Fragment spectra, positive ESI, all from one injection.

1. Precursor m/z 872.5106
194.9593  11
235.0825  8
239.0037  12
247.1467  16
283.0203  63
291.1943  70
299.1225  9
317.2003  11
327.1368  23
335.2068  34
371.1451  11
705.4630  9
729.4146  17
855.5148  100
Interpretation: Tentative composition C48H74NO13+. A better scan would help confirm this. Confidence 0.72. RT 942 s.

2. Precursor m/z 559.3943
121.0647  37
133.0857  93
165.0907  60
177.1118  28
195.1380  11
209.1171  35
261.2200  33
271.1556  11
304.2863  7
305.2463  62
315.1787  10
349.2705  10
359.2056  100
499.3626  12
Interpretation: Formula candidates: C29H55N2O8+, score 0.40. By mass alone: 133.0857 C6H13O3+, 121.0647 C8H9O+. Often a marker: 133.0857 (polyethylene glycol unit); isomers are possible. RT 971 s.

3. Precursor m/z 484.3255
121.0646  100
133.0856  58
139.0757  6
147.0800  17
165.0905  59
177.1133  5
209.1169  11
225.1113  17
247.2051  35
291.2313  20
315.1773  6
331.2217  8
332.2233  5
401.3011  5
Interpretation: By mass alone: 139.0757 C8H11O2+, 121.0646 C8H9O+. RT 924 s.

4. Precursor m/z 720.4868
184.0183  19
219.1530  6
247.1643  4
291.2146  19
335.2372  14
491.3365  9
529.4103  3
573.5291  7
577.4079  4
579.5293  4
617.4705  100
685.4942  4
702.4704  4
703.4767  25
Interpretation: Tentative composition C36H67N5NaO8+. RT 930 s.

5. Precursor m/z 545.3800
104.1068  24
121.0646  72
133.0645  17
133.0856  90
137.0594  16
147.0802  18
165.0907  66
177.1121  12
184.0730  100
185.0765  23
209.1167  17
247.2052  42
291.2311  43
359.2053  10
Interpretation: By mass alone: 133.0856 C6H13O3+, 121.0646 C8H9O+, 104.1068 C5H14NO+. Often a marker: 133.0856 (polyethylene glycol unit), 104.1068 (choline); isomers are possible. RT 947 s.

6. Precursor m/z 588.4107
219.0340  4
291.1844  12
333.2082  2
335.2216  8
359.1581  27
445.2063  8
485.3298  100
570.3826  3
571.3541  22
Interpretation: Tentative composition C31H58NO9+. A better scan would help confirm this. RT 983 s.

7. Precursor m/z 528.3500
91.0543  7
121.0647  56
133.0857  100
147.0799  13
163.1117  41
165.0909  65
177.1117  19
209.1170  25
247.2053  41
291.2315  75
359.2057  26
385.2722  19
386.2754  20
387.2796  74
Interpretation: By mass alone: 163.1117 C11H15O+, 133.0857 C6H13O3+, 121.0647 C8H9O+, 91.0543 C7H7+. Often a marker: 133.0857 (polyethylene glycol unit); isomers are possible. RT 918 s.

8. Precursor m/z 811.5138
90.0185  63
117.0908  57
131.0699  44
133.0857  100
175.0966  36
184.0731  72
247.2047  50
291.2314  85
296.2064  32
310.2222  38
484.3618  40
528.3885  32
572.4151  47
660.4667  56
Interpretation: By mass alone: 133.0857 C6H13O3+, 117.0908 C6H13O2+. Often a marker: 133.0857 (polyethylene glycol unit); isomers are possible. RT 954 s.

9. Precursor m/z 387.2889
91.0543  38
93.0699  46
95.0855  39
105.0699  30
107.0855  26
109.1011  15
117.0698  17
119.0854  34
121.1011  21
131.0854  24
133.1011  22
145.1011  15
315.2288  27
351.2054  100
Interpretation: The ion is C25H39O3+. Confidence 0.99. RT 975 s.

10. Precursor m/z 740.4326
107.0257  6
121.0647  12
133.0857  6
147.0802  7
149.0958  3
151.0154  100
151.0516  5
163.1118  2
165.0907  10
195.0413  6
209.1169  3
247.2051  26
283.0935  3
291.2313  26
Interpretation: Formula candidates: C35H67NO13P+, score 0.23; C40H63NNaO10+, score 0.09. By mass alone: 133.0857 C6H13O3+, 121.0647 C8H9O+. RT 977 s.

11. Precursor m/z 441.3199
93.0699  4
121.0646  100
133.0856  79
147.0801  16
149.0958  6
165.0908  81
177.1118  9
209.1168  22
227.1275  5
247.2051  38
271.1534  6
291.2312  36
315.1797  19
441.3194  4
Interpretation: [M+H]+ of C25H44O6; a weak lead is CCCCCCCCCc1ccc(OCCOCCOCCOCCOCCO)cc1 or something close to it. Likely class: Benzene and substituted derivatives. Confidence 0.50. RT 925 s.
Ranked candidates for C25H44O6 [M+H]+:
  CCCCCCC(C)(C)c1ccc(OCCOCCOCCOCCOCCO)cc1: 23%
  CCCCCCCCCc1ccc(OCCOCCOCCOCCOCCO)cc1: 22%
  not listed: 55%

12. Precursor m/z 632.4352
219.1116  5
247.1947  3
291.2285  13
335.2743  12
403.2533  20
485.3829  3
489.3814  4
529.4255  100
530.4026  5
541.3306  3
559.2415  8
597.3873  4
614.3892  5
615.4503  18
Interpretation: Tentative composition C33H62NO10+. A better scan would help confirm this. Much of the strong signal is not assigned to this ion. RT 962 s.

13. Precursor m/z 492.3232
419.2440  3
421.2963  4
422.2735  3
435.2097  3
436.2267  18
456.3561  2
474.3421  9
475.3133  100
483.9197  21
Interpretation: Tentative composition C28H47NO4P+. This ion alone may not settle the call. Much of the strong signal is not assigned to this ion. RT 981 s.

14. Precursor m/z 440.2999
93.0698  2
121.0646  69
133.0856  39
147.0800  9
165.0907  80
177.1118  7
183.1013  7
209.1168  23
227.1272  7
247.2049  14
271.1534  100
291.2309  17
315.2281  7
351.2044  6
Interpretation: Formula candidates: C24H42NO6+, score 0.86. By mass alone: 121.0646 C8H9O+. RT 946 s.

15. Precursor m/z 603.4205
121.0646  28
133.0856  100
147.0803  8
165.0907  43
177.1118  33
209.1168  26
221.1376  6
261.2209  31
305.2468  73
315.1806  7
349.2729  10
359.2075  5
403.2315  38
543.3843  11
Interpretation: By mass alone: 133.0856 C6H13O3+, 121.0646 C8H9O+. Often a marker: 133.0856 (polyethylene glycol unit); isomers are possible. RT 953 s.

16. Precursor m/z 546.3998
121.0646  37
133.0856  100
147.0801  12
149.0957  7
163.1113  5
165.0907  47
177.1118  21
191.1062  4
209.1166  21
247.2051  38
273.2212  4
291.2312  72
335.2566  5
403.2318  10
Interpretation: [M+NH4]+ of C29H52O8; a weak lead is CCCCCCCCCc1ccc(OCCOCCOCCOCCOCCOCCOCCO)cc1 or something close to it. Confidence 0.51. RT 945 s.
Ranked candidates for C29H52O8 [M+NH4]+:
  CCCCCCCCCc1ccc(OCCOCCOCCOCCOCCOCCOCCO)cc1: 17%
  CCCCCCC(C)(C)c1ccc(OCCOCCOCCOCCOCCOCCOCCO)cc1: 17%
  not listed: 66%

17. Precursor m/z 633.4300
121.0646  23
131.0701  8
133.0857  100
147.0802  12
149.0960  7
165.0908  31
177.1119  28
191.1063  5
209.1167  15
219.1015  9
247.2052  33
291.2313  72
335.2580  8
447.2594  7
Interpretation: Tentative composition C32H61N2O10+. Confidence 0.57. RT 923 s.
Ranked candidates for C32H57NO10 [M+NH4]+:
  CCCCCCCCCc1ccc(OCCOCCOCCOCCOCCOCCOCCOCCOC(N)=O)cc1 (in silico): 18%
  not listed: 82%

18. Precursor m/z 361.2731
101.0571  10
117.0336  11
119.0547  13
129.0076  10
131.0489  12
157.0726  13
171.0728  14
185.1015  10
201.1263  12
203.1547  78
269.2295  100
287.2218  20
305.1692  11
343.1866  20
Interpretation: Tentative composition C23H37O3+. Much of the strong signal is not assigned to this ion. RT 948 s.

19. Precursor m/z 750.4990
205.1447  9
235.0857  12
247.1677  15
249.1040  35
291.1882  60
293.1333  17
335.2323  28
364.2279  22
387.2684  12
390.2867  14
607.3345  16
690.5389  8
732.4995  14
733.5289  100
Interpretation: The ion is C38H72NO13+. A better scan would help confirm this. Much of the strong signal is not assigned to this ion. RT 975 s.

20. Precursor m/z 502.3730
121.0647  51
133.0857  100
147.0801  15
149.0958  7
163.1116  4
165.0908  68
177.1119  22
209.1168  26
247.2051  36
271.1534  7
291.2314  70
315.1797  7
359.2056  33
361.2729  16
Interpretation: [M+NH4]+ of C27H48O7; a weak lead is CCCCCCCCCc1ccc(OCCOCCOCCOCCOCCOCCO)cc1 or something close to it. Likely class: Benzene and substituted derivatives. Confidence 0.51. RT 963 s.
Ranked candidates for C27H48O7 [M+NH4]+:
  CCCCCCCCCc1ccc(OCCOCCOCCOCCOCCOCCO)cc1: 37%
  CCCCCCC(C)(C)c1ccc(OCCOCCOCCOCCOCCOCCO)cc1: 29%
  CCC(C)CCC(CC)c1ccc(OCCOCCOCCOCCOCCOCCO)cc1: 4%
  not listed: 30%

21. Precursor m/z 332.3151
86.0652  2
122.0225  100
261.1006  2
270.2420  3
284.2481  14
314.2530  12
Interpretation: The ion is C19H42NO3+. A better scan would help confirm this. RT 969 s.

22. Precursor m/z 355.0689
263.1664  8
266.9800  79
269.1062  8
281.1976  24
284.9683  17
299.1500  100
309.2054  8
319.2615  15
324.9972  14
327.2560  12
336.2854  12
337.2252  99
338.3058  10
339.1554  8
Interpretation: Likely siloxane background ion. A better scan would help confirm this. Confidence 0.93. RT 926 s.

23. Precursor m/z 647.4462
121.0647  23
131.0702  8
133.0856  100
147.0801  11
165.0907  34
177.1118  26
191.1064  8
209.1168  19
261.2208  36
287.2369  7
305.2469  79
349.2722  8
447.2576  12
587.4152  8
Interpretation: Formula candidates: C33H63N2O10+, score 0.15. By mass alone: 131.0702 C6H11O3+, 121.0647 C8H9O+. RT 940 s.

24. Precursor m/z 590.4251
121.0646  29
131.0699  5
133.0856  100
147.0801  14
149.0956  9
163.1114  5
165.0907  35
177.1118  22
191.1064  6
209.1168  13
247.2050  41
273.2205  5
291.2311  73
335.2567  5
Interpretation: [M+NH4]+ of C31H56O9; a weak lead is CCCCCCCCCc1ccc(OCCOCCOCCOCCOCCOCCOCCOCCO)cc1 or something close to it. Confidence 0.52. RT 932 s.
Ranked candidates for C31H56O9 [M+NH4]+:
  CCCCCCCCCc1ccc(OCCOCCOCCOCCOCCOCCOCCOCCO)cc1: 26%
  CCCCCCC(C)(C)c1ccc(OCCOCCOCCOCCOCCOCCOCCOCCO)cc1: 6%
  CCC(C)CCC(CC)c1ccc(OCCOCCOCCOCCOCCOCCOCCOCCO)cc1: 4%
  CCCCC(CCCC)c1ccc(OCCOCCOCCOCCOCCOCCOCCOCCO)cc1: 4%
  CCCCCC(C)(CC)c1ccc(OCCOCCOCCOCCOCCOCCOCCOCCO)cc1: 3%
  not listed: 57%

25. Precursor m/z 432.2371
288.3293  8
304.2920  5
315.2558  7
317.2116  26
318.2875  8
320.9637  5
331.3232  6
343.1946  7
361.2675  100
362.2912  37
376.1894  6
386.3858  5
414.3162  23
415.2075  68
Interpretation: Tentative composition C24H34NO6+. A better scan would help confirm this. Much of the strong signal is not assigned to this ion. RT 952 s.

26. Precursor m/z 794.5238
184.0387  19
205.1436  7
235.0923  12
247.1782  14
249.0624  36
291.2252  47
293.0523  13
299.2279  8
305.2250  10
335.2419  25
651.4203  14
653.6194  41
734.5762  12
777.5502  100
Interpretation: The ion is C40H76NO14+. A better scan would help confirm this. Much of the strong signal is not assigned to this ion. RT 965 s.

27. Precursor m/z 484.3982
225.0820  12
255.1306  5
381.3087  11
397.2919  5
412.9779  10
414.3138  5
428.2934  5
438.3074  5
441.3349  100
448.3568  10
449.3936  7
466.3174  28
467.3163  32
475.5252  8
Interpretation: Tentative composition C28H54NO5+. A better scan would help confirm this. Much of the strong signal is not assigned to this ion. RT 988 s.

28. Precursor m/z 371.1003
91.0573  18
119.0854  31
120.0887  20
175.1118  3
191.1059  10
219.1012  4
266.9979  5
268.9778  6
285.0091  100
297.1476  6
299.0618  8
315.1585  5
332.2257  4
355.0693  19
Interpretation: Likely siloxane background ion. A better scan would help confirm this. Confidence 0.93. RT 920 s.

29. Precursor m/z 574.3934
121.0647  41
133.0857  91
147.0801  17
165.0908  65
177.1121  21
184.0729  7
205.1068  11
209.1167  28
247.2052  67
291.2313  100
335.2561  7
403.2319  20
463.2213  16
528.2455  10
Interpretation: Tentatively CCCCCCCCCc1ccc(OCCOCCOCCOCCOCCOCCOCCC(=O)O)cc1 (C30H52O9, [M+NH4]+). Confidence 0.56. RT 961 s.
Ranked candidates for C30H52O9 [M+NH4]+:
  CCCCCCCCCc1ccc(OCCOCCOCCOCCOCCOCCOCCC(=O)O)cc1: 56%
  CCCCCCCCCc1ccc(OCCOCCOCCOCCOCCOCCOCC(=O)OC)cc1: 4%
  not listed: 40%

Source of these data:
Source: Homo sapiens
MS platform: LTQ Orbitrap Velos
Preparation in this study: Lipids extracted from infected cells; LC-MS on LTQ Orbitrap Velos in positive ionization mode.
Material: cells
Method: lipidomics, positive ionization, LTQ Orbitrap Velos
Time: 12 h post-infection
Treatment: icSARS-CoV delta ORF6 mutant infection
Dose: MOI 5
Strain: 2B4
Study: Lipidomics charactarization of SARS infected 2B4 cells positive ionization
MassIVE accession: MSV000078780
